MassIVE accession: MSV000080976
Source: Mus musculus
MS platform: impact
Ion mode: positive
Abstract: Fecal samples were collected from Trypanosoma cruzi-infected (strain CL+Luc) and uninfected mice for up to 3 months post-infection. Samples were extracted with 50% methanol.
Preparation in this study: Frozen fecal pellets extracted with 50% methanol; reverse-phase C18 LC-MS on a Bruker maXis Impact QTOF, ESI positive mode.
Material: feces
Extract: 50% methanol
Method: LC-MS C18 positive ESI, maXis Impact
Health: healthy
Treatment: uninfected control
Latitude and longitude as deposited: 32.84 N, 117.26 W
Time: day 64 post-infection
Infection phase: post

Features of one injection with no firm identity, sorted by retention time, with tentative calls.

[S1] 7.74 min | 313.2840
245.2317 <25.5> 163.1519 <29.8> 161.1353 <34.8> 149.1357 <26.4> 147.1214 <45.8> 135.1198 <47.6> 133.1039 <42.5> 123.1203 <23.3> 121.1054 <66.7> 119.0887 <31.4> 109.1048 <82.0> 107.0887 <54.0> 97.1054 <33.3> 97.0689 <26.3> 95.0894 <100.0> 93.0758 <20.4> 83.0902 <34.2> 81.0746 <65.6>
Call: Best ion formula, uncertain: C18H37N2O2+. This scan alone may not settle the call. Much of the strong signal is not assigned to this ion.

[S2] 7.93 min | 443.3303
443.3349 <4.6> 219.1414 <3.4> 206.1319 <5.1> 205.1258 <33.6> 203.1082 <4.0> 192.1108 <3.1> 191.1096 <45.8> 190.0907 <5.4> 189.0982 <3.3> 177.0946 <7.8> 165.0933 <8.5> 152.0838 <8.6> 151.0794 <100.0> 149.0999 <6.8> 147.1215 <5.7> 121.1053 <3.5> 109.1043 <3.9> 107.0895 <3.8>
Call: Tentative formulas, best first: C24H47N2O3S+ (score 0.09, explains 81%).

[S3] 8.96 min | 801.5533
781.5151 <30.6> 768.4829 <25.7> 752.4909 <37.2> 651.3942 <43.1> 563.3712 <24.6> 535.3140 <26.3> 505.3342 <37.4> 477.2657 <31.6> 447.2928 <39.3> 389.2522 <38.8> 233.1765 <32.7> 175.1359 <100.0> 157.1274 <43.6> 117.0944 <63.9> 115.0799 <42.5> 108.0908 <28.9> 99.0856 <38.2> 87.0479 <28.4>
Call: Unassigned.

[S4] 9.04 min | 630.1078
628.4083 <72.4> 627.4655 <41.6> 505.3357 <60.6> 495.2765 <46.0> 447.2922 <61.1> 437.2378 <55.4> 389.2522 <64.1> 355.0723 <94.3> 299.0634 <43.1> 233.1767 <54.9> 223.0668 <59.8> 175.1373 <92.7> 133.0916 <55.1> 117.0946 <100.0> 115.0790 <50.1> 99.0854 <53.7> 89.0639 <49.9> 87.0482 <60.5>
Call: Reads as siloxane background ion. This scan alone may not settle the call.

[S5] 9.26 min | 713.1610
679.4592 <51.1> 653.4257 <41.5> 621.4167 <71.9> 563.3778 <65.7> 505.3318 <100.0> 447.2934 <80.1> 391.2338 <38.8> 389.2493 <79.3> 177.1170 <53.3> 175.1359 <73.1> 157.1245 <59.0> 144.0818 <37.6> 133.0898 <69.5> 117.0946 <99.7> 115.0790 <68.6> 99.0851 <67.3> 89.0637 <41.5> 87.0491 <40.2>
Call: Unassigned.

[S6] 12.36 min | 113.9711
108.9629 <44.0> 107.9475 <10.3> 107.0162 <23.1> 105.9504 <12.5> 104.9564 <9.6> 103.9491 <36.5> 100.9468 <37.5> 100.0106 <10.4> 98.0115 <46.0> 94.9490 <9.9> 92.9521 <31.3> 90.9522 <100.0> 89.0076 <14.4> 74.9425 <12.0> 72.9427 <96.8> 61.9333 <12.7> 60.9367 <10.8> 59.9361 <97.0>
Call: Reads as inorganic or metal-containing ion.

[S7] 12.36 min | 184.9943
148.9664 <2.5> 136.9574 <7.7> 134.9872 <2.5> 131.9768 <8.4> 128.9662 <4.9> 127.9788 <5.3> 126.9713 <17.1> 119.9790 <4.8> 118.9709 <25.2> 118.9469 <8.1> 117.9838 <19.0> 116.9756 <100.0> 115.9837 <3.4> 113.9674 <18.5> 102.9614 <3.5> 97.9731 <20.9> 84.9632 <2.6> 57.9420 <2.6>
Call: Reads as inorganic or metal-containing ion.

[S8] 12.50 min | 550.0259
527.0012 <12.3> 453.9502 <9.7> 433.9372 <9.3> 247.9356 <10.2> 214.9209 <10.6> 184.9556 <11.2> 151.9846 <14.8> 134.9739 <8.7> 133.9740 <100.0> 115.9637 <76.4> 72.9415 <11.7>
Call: Reads as inorganic or metal-containing ion.
